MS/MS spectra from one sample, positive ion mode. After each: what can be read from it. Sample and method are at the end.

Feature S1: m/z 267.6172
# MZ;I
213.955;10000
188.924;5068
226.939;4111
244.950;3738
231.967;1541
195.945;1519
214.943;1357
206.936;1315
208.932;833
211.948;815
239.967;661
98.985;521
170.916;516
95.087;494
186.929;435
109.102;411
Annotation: Reads as inorganic or metal-containing ion. RT 362 s.

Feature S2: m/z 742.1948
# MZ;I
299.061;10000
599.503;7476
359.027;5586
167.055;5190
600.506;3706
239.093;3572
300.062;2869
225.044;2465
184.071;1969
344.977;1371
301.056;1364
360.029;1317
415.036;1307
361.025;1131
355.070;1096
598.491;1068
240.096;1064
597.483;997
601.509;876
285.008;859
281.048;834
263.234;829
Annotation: Reads as siloxane background ion. RT 542 s.

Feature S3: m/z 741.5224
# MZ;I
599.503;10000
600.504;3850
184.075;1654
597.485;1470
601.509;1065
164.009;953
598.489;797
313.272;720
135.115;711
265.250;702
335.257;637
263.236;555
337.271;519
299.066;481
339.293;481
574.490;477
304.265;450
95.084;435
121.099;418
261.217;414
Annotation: Best ion formula, uncertain: C41H75NO8P+. The selected precursor is its M+1 isotope peak. RT 545 s.

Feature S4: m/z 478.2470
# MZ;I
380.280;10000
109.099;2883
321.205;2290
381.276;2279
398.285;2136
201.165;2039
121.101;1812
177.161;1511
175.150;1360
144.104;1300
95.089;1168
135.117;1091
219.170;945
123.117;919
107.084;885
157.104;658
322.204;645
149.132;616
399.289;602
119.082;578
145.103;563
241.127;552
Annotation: Best ion formula, uncertain: C22H40NO8S+. RT 252 s.
Peaks: 398.285: C22H40NO5+; 380.280: C22H38NO4+; 322.204: C15H32NO4S+; 321.205: C19H29O4+; 241.127: C9H21O7+; 175.150: C10H23S+; 157.104: C9H17S+; 149.132: C11H17+; 145.103: C8H17S+; 135.117: C10H15+; 123.117: C9H15+; 121.101: C9H13+; 107.084: C8H11+

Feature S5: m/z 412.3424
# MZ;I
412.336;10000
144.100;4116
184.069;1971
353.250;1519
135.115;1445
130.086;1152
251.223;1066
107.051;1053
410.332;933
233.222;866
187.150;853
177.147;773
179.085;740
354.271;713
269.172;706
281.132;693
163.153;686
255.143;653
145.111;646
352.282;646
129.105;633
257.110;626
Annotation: Small ions: 163.153 C6H19N4O+. RT 368 s.

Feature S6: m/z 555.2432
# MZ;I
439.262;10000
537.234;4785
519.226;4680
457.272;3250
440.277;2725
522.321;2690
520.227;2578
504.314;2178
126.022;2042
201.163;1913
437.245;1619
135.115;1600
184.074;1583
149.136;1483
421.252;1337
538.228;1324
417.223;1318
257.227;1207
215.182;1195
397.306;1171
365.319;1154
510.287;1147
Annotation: Mass differences fit H2O to 537.234. RT 368 s.

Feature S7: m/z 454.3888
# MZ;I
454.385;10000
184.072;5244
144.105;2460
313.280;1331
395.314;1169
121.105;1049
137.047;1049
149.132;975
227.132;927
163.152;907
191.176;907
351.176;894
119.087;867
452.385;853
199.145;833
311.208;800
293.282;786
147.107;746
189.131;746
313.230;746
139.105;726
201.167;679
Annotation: Mass differences fit C3H9N to 395.314. Small ions: 149.132 C11H17+. RT 413 s.

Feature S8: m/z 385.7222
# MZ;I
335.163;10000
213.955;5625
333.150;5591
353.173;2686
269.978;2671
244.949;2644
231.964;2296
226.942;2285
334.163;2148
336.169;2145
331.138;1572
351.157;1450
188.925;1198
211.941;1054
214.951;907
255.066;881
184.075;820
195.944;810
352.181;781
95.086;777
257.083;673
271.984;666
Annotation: Small ions: 95.086 C7H11+. RT 743 s.

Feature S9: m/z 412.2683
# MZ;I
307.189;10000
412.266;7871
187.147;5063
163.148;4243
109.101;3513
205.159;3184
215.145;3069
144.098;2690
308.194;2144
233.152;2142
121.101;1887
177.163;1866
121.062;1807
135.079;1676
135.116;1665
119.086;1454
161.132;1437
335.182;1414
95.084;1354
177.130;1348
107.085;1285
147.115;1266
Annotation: Small ions: 163.148 C12H19+, 161.132 C12H17+, 135.116 C10H15+, 121.101 C9H13+, 119.086 C9H11+, 109.101 C8H13+, 107.085 C8H11+. RT 271 s.

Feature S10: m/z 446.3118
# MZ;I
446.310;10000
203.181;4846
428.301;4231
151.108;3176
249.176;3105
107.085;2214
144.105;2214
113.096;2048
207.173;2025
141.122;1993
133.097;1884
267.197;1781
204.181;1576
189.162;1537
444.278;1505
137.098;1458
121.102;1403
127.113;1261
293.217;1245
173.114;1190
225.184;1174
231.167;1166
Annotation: Mass differences fit H2O to 428.301. Small ions: 121.102 C9H13+. RT 243 s.

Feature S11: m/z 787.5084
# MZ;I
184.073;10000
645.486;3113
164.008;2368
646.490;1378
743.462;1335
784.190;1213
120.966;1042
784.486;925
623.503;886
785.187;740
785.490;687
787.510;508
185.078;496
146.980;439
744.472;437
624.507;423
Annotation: Best ion formula, uncertain: C43H74NNaO8P+. The selected precursor is its M+1 isotope peak. RT 545 s.

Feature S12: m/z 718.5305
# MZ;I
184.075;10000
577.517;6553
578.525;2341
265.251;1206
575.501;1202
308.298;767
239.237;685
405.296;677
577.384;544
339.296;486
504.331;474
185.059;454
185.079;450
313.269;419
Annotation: Best ion formula, uncertain: C39H77NO8P+. A better scan would help confirm this. RT 448 s.
Peaks: 578.525: C33H73NO4P+; 577.517: C37H69O4+; 577.384: C30H58O8P+; 575.501: C37H67O4+; 265.251: C18H33O+; 239.237: C16H31O+; 185.059: C12H9O2+; 184.075: C12H10NO+

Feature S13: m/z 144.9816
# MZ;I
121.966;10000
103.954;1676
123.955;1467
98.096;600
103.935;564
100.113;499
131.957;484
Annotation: Reads as inorganic or metal-containing ion. RT 490 s.

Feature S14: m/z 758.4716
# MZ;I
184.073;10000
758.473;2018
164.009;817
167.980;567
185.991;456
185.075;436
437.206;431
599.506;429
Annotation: Best ion formula, uncertain: C41H70NNaO8P+. RT 553 s.
Peaks: 758.473: precursor; 599.506: C39H67O4+; 185.991: C4H6NNaO4P+; 167.980: C4H4NNaO3P+

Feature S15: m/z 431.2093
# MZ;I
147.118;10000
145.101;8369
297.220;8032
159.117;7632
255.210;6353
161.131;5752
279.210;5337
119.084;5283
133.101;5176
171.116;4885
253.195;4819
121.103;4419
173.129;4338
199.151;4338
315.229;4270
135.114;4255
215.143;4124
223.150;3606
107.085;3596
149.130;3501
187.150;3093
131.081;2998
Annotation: Small ions: 145.101 C11H13+, 133.101 C10H13+. RT 215 s.

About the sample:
Source given for the study: animalia
Instrument: maXis
Preparation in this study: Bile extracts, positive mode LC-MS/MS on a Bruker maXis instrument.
Method: positive mode LC-MS/MS, maXis
Material: bile
Dataset: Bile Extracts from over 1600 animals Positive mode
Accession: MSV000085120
